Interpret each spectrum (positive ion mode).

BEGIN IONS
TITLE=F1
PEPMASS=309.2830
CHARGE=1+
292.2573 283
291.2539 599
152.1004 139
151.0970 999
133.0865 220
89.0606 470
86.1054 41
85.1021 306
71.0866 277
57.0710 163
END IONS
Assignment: Fragments with one fitting formula: 89.0606 C4H9O2+, 85.1021 C6H13+, 71.0866 C5H11+. RT = 83 s

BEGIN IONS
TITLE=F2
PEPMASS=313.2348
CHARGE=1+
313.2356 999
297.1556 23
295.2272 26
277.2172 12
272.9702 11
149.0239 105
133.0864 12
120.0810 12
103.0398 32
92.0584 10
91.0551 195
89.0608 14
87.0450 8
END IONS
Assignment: Fragments with one fitting formula: 133.0864 C6H13O3+, 120.0810 C8H10N+, 103.0398 C4H7O3+, 91.0551 C7H7+, 89.0608 C4H9O2+. RT = 97 s

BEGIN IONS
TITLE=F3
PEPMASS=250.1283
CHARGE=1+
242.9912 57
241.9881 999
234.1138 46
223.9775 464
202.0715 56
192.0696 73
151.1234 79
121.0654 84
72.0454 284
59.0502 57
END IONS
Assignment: Fragments with one fitting formula: 121.0654 C8H9O+, 72.0454 C3H6NO+. RT = 106 s

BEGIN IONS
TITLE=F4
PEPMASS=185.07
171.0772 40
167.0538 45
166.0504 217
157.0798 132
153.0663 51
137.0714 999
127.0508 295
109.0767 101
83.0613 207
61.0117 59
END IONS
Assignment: Fragments with one fitting formula: 137.0714 C7H9N2O+, 109.0767 C6H9N2+, 83.0613 C4H7N2+. RT = 104 s

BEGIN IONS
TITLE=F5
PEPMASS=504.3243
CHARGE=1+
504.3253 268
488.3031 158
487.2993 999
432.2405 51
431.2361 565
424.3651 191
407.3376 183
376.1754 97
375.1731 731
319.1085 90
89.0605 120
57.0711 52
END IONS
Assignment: Fragments with one fitting formula: 89.0605 C4H9O2+. RT = 66 s

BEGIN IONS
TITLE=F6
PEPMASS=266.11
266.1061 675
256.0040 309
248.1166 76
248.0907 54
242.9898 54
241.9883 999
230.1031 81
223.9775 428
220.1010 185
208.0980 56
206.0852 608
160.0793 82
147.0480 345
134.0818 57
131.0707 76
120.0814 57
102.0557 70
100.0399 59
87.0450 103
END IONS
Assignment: Fragments with one fitting formula: 134.0818 C5H12NO3+, 131.0707 C6H11O3+, 102.0557 C4H8NO2+, 100.0399 C4H6NO2+. RT = 138 s

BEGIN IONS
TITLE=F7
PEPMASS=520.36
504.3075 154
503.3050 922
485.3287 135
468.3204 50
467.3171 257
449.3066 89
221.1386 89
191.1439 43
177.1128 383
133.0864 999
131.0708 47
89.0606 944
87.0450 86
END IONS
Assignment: Fragments with one fitting formula: 133.0864 C6H13O3+, 89.0606 C4H9O2+, 87.0450 C4H7O2+. RT = 88 s

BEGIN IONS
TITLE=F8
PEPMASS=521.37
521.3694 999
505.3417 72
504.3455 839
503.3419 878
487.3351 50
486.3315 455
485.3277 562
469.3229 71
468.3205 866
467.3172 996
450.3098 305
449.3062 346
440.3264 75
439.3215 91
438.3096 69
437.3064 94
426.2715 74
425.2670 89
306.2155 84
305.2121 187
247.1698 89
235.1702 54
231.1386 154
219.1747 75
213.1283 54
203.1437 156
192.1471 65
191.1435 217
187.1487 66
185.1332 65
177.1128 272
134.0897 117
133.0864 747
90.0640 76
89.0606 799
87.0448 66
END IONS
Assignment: Fragments with one fitting formula: 133.0864 C6H13O3+, 89.0606 C4H9O2+, 87.0448 C4H7O2+. RT = 91 s

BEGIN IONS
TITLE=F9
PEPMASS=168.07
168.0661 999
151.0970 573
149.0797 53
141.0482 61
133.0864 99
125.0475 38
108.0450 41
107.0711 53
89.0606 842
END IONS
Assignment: Fragments with one fitting formula: 107.0711 C4H11O3+, 89.0606 C4H9O2+. RT = 104 s

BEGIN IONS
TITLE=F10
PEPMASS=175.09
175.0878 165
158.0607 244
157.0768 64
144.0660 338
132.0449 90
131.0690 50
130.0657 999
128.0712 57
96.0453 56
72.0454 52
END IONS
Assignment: Fragments with one fitting formula: 72.0454 C3H6NO+. RT = 142 s

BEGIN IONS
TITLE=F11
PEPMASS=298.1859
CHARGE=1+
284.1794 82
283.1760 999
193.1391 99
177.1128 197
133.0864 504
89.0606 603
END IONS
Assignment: Fragments with one fitting formula: 133.0864 C6H13O3+, 89.0606 C4H9O2+. RT = 90 s

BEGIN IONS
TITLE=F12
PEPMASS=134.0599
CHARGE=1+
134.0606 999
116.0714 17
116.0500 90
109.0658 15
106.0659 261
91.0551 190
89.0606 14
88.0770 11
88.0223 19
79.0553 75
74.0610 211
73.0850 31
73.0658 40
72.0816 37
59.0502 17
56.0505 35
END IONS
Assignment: Fragments with one fitting formula: 116.0500 C8H6N+, 106.0659 C7H8N+, 91.0551 C7H7+, 89.0606 C4H9O2+, 79.0553 C6H7+, 73.0658 C4H9O+, 72.0816 C4H10N+, 59.0502 C3H7O+. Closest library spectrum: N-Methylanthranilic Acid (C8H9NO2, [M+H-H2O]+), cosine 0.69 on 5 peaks; too weak to name it. RT = 130 s

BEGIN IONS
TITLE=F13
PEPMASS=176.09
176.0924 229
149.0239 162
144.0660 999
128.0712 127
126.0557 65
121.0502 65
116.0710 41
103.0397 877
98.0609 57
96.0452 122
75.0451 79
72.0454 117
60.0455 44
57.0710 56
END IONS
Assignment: Unassigned. RT = 135 s

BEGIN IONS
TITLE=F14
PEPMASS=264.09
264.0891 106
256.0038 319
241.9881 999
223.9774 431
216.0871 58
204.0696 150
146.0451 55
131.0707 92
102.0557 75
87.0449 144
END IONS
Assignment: Fragments with one fitting formula: 131.0707 C6H11O3+, 102.0557 C4H8NO2+, 87.0449 C4H7O2+. RT = 125 s

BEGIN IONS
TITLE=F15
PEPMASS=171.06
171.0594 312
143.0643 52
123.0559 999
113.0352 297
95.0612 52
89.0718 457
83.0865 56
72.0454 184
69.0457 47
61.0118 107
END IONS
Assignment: Fragments with one fitting formula: 123.0559 C6H7N2O+, 95.0612 C5H7N2+, 83.0865 C6H11+, 72.0454 C3H6NO+. RT = 102 s

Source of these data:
Organism or sample type: Avena barbata
Acquired on: Q Exactive
Preparation in this study: Root exudates extracted with methanol; LC-MS/MS on Q Exactive in positive ionization mode.
Setting: hydroponic culture
Extract: methanol
Time: 9 weeks
Material: root exudate
Method: positive mode, MS/MS, Q Exactive
Dataset: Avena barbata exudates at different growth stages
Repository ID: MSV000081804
